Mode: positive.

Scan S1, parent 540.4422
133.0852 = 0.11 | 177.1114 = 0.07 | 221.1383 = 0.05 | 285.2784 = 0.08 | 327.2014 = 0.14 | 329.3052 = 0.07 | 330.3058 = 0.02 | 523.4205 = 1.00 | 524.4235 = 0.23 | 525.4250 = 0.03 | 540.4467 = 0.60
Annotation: Tentatively CCCCCCCCCCCCCCOCCOCCOCCOCCOCCOCCOCCO or a related isomer (C28H58O8, [M+NH4]+). RT = 440 s.
Peak formulas, by exact mass: 540.4467: precursor; 523.4205: C28H59O8+ (NH3 lost); 327.2014: C14H31O8+; 285.2784: C18H37O2+
Candidates for C28H58O8 [M+NH4]+, with the chance of each: CCCCCCCCCCCCCCOCCOCCOCCOCCOCCOCCOCCO: 0.66; none of these: 0.34

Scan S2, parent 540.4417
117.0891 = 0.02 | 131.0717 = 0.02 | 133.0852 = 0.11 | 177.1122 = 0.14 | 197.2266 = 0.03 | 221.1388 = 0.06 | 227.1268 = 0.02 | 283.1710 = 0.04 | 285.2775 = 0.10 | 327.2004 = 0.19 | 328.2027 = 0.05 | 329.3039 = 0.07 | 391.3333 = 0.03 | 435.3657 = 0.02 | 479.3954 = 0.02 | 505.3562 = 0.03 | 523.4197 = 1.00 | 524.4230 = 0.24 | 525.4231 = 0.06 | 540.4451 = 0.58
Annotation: Tentatively CCCCCCCCCCCCCCOCCOCCOCCOCCOCCOCCOCCO or a related isomer (C28H58O8, [M+NH4]+). RT = 441 s.
Peak formulas, by exact mass: 540.4451: precursor; 523.4197: C28H59O8+ (NH3 lost); 327.2004: C14H31O8+; 285.2775: C18H37O2+
Candidates for C28H58O8 [M+NH4]+, with the chance of each: CCCCCCCCCCCCCCOCCOCCOCCOCCOCCOCCOCCO: 0.64; none of these: 0.36

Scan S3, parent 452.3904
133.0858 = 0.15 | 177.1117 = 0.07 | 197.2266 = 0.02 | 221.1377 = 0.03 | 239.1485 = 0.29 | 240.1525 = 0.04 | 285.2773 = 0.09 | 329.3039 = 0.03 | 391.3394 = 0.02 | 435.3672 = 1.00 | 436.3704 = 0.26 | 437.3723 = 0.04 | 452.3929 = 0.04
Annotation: Tentatively CCCCCCCCCCCCCCOCCOCCOCCOCCOCCO or a related isomer (C24H50O6, [M+NH4]+). RT = 442 s.
Peak formulas, by exact mass: 452.3929: precursor; 435.3672: C24H51O6+ (NH3 lost); 239.1485: C10H23O6+
Candidates for C24H50O6 [M+NH4]+, with the chance of each: CCCCCCCCCCCCCCOCCOCCOCCOCCOCCO: 0.53; none of these: 0.47

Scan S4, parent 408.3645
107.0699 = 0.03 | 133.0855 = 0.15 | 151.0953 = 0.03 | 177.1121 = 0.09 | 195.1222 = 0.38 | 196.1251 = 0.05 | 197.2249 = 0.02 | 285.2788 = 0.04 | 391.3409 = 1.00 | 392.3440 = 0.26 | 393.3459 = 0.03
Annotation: Tentatively 2-[2-[2-(2-tetradecoxyethoxy)ethoxy]ethoxy]ethanol, CCCCCCCCCCCCCCOCCOCCOCCOCCO or a related isomer (C22H46O5, [M+NH4]+). RT = 443 s.
Peak formulas, by exact mass: 391.3409: C22H47O5+ (NH3 lost); 195.1222: C8H19O5+
Candidates for C22H46O5 [M+NH4]+, with the chance of each: 2-[2-[2-(2-tetradecoxyethoxy)ethoxy]ethoxy]ethanol, CCCCCCCCCCCCCCOCCOCCOCCOCCO: 0.61; none of these: 0.39

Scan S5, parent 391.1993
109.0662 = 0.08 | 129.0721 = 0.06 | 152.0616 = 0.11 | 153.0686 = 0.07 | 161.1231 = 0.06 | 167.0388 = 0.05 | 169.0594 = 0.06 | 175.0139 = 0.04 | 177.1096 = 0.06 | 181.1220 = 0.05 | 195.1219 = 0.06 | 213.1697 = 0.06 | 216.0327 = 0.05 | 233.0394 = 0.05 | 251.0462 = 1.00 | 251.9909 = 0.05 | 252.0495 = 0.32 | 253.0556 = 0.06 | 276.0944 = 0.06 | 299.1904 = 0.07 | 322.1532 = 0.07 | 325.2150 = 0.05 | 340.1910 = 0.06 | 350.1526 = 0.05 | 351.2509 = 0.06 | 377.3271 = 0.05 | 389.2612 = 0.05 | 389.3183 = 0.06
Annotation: Tentatively Isodecyl diphenyl phosphate, CC(C)CCCCCCCOP(=O)(Oc1ccccc1)Oc1ccccc1 (C22H31O4P, [M+H]+). RT = 448 s.
Peak formulas, by exact mass: 251.0462: C12H12O4P+; 175.0139: C6H8O4P+; 153.0686: C12H9+
Candidates for C22H31O4P [M+H]+, with the chance of each: Isodecyl diphenyl phosphate, CC(C)CCCCCCCOP(=O)(Oc1ccccc1)Oc1ccccc1: 0.60; none of these: 0.40

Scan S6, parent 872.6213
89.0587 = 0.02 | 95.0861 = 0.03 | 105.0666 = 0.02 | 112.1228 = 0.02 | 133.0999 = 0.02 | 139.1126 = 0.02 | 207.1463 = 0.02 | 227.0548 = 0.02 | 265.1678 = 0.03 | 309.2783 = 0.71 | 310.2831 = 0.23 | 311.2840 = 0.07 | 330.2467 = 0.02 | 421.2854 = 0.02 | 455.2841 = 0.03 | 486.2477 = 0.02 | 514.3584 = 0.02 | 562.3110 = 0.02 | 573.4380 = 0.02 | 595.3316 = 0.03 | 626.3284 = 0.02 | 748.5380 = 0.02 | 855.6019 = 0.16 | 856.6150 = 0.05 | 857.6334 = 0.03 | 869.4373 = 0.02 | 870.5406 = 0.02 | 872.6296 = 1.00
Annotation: Ion C44H90NO15+, likely [M+NH4]+ of C44H86O15; structure open. This scan alone may not settle the call. RT = 456 s.
Peak formulas, by exact mass: 872.6296: precursor; 855.6019: C44H87O15+ (NH3 lost); 455.2841: C21H43O10+; 309.2783: C20H37O2+
Candidates for C44H86O15 [M+NH4]+, with the chance of each: CCCCCCCCC=CCCCCCCCC(=O)OCCOCCOCCOCCOCCOCCOCCOCCOCCOCCOCCOCCOCCO (in silico): 0.12; none of these: 0.88

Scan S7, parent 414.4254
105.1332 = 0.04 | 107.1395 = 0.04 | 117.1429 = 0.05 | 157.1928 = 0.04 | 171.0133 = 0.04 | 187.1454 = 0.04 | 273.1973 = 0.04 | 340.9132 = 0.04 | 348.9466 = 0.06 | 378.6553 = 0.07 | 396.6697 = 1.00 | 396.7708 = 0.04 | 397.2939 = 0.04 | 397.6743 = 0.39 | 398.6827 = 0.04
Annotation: Ion formula probably C26H56NO2+. This scan alone may not settle the call. Much of the strong signal is not assigned to this ion. RT = 462 s

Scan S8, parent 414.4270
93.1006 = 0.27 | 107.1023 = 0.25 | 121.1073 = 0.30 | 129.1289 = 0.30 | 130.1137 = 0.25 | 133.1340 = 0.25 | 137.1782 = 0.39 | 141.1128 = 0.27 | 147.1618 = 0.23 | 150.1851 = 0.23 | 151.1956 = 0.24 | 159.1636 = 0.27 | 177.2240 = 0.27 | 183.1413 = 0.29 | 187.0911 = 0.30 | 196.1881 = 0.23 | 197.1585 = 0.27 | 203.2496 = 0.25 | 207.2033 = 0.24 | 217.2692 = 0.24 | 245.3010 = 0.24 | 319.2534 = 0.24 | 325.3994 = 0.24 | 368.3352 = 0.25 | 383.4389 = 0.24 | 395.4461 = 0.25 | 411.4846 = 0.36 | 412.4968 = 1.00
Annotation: Ion formula probably C26H56NO2+. This scan alone may not settle the call. Much of the strong signal is not assigned to this ion. RT = 463 s

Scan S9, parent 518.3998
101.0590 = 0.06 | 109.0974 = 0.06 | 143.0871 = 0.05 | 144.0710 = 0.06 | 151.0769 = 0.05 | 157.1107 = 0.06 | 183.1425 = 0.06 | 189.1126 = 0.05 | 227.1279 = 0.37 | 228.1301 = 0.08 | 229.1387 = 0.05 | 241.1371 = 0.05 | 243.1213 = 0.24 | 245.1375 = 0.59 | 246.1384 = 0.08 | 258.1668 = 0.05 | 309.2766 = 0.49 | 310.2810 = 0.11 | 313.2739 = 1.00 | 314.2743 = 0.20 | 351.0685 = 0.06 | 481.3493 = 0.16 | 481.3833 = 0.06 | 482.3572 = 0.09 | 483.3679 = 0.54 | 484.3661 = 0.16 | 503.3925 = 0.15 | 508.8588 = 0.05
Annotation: Ion formula probably C28H56NO7+. RT = 467 s.
Peak formulas, by exact mass: 484.3661: C27H50NO6+ (CH6O lost); 483.3679: C28H51O6+ (H2O + NH3 lost); 313.2739: C19H37O3+; 309.2766: C20H37O2+; 258.1668: C13H24NO4+; 245.1375: C12H21O5+; 243.1213: C12H19O5+; 227.1279: C12H19O4+; 189.1126: C9H17O4+; 101.0590: C5H9O2+

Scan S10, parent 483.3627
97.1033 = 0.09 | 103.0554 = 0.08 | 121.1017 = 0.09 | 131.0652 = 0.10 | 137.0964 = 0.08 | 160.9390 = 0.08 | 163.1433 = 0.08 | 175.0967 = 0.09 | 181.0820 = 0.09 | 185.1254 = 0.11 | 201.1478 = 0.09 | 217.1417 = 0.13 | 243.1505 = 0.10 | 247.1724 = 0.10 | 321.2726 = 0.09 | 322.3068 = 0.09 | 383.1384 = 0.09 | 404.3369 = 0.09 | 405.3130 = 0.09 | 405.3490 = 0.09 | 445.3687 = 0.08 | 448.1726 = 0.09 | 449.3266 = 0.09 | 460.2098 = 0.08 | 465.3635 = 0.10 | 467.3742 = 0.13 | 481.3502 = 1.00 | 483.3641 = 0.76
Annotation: Ion formula probably C28H51O6+. May be an in-source fragment. RT = 467 s

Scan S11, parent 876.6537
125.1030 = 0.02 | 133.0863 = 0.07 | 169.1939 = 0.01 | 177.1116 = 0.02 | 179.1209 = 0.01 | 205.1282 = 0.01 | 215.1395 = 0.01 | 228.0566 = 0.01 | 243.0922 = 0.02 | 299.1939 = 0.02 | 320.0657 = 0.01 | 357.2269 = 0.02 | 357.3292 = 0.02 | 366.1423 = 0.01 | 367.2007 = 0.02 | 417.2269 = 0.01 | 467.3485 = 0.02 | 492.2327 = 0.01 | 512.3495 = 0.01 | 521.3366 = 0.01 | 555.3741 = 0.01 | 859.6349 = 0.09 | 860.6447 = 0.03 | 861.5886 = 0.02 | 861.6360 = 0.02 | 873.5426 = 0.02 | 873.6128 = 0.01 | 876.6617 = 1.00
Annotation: Ion C44H94NO15+, likely [M+NH4]+ of C44H90O15; structure open. This scan alone may not settle the call. RT = 468 s.
Peak formulas, by exact mass: 876.6617: precursor; 859.6349: C44H91O15+ (NH3 lost); 467.3485: C31H47O3+; 367.2007: C27H27O+; 357.2269: C19H33O6+; 215.1395: C15H19O+; 177.1116: C8H17O4+; 169.1939: C12H25+; 133.0863: C6H13O3+
Candidates for C44H90O15 [M+NH4]+, with the chance of each: CCCCCCCCCCCCCCCCOCCOCCOCCOCCOCCOCCOCCOCCOCCOCCOCCOCCOCCOCCO: 0.25; none of these: 0.75

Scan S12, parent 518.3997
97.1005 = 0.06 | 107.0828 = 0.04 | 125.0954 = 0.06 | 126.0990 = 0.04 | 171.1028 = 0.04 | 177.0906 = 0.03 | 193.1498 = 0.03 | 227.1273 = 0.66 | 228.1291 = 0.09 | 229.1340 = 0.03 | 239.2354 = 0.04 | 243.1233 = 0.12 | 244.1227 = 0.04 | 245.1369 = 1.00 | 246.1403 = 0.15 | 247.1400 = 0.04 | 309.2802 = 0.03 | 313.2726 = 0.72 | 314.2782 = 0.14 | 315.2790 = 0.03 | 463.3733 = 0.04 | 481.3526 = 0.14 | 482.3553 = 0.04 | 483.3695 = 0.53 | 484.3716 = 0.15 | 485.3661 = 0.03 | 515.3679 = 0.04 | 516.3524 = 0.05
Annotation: Ion formula probably C28H56NO7+. RT = 468 s.
Peak formulas, by exact mass: 483.3695: C28H51O6+ (H2O + NH3 lost); 313.2726: C19H37O3+; 245.1369: C12H21O5+; 243.1233: C12H19O5+; 227.1273: C12H19O4+; 125.0954: C8H13O+; 97.1005: C7H13+

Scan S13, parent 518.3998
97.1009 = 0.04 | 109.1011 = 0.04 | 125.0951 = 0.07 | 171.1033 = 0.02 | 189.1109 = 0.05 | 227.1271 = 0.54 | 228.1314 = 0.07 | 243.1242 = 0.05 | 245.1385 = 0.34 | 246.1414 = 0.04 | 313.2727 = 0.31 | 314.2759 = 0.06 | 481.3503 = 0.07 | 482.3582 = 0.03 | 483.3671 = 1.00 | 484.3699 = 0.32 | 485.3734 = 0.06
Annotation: Ion formula probably C28H56NO7+. RT = 470 s.
Peak formulas, by exact mass: 483.3671: C28H51O6+ (H2O + NH3 lost); 313.2727: C19H37O3+; 245.1385: C12H21O5+; 227.1271: C12H19O4+; 189.1109: C9H17O4+; 125.0951: C8H13O+

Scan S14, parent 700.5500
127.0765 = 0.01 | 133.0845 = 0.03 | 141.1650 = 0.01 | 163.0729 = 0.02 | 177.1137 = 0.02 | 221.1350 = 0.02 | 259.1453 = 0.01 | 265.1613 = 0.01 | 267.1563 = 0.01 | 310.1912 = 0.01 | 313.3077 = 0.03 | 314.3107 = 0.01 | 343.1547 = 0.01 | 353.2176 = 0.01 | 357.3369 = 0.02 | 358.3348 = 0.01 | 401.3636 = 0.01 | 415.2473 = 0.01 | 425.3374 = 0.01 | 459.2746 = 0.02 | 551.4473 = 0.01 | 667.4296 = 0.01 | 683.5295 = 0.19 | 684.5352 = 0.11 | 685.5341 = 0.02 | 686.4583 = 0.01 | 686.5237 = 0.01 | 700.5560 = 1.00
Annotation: Tentatively CCCCCCCCCCCCCCCCOCCOCCOCCOCCOCCOCCOCCOCCOCCOCCO or a related isomer (C36H74O11, [M+NH4]+). RT = 474 s.
Peak formulas, by exact mass: 700.5560: precursor; 683.5295: C36H75O11+ (NH3 lost); 551.4473: C30H63O8+; 459.2746: C20H43O11+; 415.2473: C18H39O10+; 313.3077: C20H41O2+; 267.1563: C15H23O4+; 265.1613: C12H25O6+; 259.1453: C20H19+; 221.1350: C10H21O5+; 163.0729: C10H11O2+; 133.0845: C6H13O3+; 127.0765: C7H11O2+
Candidates for C36H74O11 [M+NH4]+, with the chance of each: CCCCCCCCCCCCCCCCOCCOCCOCCOCCOCCOCCOCCOCCOCCOCCO: 0.41; none of these: 0.59

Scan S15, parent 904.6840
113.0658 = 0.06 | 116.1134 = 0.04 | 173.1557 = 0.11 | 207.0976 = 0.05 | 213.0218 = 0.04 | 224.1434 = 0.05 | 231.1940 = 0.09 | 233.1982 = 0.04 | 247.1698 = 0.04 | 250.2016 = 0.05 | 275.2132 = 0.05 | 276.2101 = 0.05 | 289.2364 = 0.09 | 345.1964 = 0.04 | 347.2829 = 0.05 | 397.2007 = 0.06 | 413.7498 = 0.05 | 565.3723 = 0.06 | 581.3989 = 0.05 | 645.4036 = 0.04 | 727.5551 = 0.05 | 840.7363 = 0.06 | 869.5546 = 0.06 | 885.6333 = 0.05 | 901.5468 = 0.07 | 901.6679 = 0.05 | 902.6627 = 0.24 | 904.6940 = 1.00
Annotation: Ion formula probably C46H98NO15+. This ion alone may not settle the call. RT = 475 s

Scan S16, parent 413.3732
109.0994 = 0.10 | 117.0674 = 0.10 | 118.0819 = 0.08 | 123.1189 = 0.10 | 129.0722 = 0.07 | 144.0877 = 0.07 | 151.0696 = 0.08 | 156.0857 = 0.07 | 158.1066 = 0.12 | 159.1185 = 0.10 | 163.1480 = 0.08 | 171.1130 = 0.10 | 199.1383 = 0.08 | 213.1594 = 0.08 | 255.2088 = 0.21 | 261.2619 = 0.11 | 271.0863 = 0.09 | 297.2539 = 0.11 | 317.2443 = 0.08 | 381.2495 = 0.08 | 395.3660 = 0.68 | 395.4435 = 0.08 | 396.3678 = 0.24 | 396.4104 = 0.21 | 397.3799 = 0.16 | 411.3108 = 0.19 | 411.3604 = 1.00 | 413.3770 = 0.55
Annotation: Ion formula probably C29H49O+. This scan alone may not settle the call. RT = 476 s

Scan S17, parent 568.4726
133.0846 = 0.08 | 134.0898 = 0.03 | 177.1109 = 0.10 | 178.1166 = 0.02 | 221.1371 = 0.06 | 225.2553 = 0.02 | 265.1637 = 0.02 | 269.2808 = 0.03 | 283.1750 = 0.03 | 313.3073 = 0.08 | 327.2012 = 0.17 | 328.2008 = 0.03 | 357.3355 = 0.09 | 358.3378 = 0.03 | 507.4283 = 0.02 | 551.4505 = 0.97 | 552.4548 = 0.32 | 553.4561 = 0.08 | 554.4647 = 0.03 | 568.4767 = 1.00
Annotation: Tentatively CCCCCCCCCCCCCCCCOCCOCCOCCOCCOCCOCCOCCO or a related isomer (C30H62O8, [M+NH4]+). Likely class: Organooxygen compounds. RT = 478 s.
Peak formulas, by exact mass: 568.4767: precursor; 551.4505: C30H63O8+ (NH3 lost); 327.2012: C14H31O8+
Candidates for C30H62O8 [M+NH4]+, with the chance of each: CCCCCCCCCCCCCCCCOCCOCCOCCOCCOCCOCCOCCO: 0.51; CCCCCCCCC(CCCCCC)COCCOCCOCCOCCOCCOCCOCCO: 0.04; none of these: 0.45

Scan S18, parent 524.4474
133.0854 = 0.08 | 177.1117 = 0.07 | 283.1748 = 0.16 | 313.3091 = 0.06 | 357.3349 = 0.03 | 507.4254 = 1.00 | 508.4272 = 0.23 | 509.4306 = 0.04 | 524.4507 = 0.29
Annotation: Ion C28H62NO7+, likely [M+NH4]+ of C28H58O7; structure open. This scan alone may not settle the call. RT = 480 s.
Peak formulas, by exact mass: 524.4507: precursor; 507.4254: C28H59O7+ (NH3 lost); 283.1748: C12H27O7+
Candidates for C28H58O7 [M+NH4]+, with the chance of each: CCCCCCCCCCCCCCCCOCCOCCOCCOCCOCCOCCO: 0.47; none of these: 0.53

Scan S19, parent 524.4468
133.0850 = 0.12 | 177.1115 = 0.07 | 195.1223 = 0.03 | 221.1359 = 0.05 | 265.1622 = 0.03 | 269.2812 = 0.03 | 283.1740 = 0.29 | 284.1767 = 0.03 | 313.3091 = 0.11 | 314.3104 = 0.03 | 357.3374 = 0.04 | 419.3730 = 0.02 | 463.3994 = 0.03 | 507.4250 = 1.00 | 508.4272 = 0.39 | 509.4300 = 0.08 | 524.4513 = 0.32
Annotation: Ion C28H62NO7+, likely [M+NH4]+ of C28H58O7; structure open. This scan alone may not settle the call. RT = 481 s.
Peak formulas, by exact mass: 524.4513: precursor; 507.4250: C28H59O7+ (NH3 lost); 283.1740: C12H27O7+
Candidates for C28H58O7 [M+NH4]+, with the chance of each: CCCCCCCCCCCCCCCCOCCOCCOCCOCCOCCOCCO: 0.47; none of these: 0.53

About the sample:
Organism or sample type: Homo sapiens
Acquired on: maXis
Sample metadata: material: skin swab
Title: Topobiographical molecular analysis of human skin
